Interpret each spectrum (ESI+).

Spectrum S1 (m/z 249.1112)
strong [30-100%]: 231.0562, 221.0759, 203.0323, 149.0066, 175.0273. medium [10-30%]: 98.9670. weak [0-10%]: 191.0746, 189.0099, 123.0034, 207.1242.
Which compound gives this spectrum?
Composition C14H17O4+; not identified further. A better scan would help confirm this. Much of the strong signal is not assigned to this ion. Retention 393 s.

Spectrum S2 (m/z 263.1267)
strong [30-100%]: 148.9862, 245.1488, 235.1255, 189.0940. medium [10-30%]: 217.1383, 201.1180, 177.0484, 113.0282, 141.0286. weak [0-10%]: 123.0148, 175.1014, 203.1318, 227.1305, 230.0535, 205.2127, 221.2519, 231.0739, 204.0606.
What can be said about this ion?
Composition C15H19O4+; not identified further. A better scan would help confirm this. Much of the strong signal is not assigned to this ion. Retention 415 s.

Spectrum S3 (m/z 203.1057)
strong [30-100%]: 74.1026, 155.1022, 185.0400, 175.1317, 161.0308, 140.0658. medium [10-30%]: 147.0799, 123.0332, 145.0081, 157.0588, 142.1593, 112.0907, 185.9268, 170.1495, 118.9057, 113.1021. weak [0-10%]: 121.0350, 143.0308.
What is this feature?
Ion formula probably C13H15O2+. Another ion of the same compound would help confirm this. Much of the strong signal is not assigned to this ion. Retention 382 s.

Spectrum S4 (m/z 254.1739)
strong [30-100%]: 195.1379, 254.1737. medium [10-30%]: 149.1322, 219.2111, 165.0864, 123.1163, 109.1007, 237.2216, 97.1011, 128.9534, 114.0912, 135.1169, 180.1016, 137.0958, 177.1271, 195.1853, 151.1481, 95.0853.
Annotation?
C14H24NO3+; most likely C14H20O3 as [M+NH4]+. No structure assigned. Retention 389 s.
Peak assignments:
  m/z 254.1737 precursor
  m/z 195.1379 C12H19O2+ loss of C2H5NO
  m/z 180.1016 C10H14NO2+ loss of C4H10O
  m/z 177.1271 C12H17O+ loss of C2H7NO2
  m/z 151.1481 C11H19+ loss of C3H5NO3
  m/z 149.1322 C11H17+ loss of C3H7NO3
  m/z 137.0958 C9H13O+ loss of C5H11NO2
  m/z 135.1169 C10H15+ loss of C4H9NO3
  m/z 123.1163 C9H15+ loss of C5H9NO3
  m/z 109.1007 C8H13+ loss of C6H11NO3
  m/z 97.1011 C7H13+ loss of C7H11NO3
  m/z 95.0853 C7H11+ loss of C7H13NO3

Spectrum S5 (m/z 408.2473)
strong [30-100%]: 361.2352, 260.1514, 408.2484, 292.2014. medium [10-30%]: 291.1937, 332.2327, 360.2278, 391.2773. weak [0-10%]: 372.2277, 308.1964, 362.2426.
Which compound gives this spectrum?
Candidate ion formulas, none certain: C21H34N3O5+ (score 0.90, explains 90%). If right, neutral C21H33N3O5, [M+H]+. If C21H34N3O5+: fragments: 372.2277 C21H30N3O3+, 362.2426 C20H32N3O3+, 360.2278 C20H30N3O3+, 332.2327 C19H30N3O2+, 308.1964 C16H26N3O3+, 292.2014 C16H26N3O2+. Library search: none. Retention 408 s.

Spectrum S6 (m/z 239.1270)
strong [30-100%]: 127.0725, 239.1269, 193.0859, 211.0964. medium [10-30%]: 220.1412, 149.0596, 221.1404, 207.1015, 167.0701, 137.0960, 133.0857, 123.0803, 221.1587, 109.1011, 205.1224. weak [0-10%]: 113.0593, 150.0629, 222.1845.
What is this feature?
C13H19O4+; most likely C13H18O4 as [M+H]+. No structure assigned. Retention 399 s.
Peak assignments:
  m/z 239.1269 precursor
  m/z 211.0964 C11H15O4+ loss of C2H4
  m/z 207.1015 C12H15O3+ loss of CH4O
  m/z 193.0859 C11H13O3+ loss of C2H6O
  m/z 167.0701 C9H11O3+ loss of C4H8O
  m/z 149.0596 C9H9O2+ loss of C4H10O2
  m/z 137.0960 C9H13O+ loss of C4H6O3
  m/z 133.0857 C6H13O3+ loss of C7H6O
  m/z 123.0803 C8H11O+ loss of C5H8O3
  m/z 113.0593 C6H9O2+ loss of C7H10O2
  m/z 109.1011 C8H13+ loss of C5H6O4

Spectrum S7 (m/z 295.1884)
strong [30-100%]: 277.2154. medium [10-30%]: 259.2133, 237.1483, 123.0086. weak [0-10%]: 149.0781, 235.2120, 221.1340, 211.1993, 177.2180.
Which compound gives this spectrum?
Composition C17H27O4+; not identified further. A better scan would help confirm this. Much of the strong signal is not assigned to this ion. Retention 381 s.

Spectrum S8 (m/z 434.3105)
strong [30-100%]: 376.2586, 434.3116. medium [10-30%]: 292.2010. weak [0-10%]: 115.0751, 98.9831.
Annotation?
Ion formula probably C23H40N5O3+. A better scan would help confirm this. Retention 411 s.
Peak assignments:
  m/z 434.3116 precursor
  m/z 376.2586 C21H34N3O3+ loss of C2H6N2
  m/z 292.2010 C16H26N3O2+ loss of C7H14N2O
  m/z 115.0751 C6H11O2+

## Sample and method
Organism or sample type: Homo sapiens
Mass spectrometer: LTQ Orbitrap Velos
Preparation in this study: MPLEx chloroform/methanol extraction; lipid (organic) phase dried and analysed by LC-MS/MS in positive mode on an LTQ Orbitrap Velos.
Time: 0 hours
Treatment: MERS-CoV expressing RFP infection
Material: Calu-3 2B4 cells
Method: lipidomics, positive mode
Study: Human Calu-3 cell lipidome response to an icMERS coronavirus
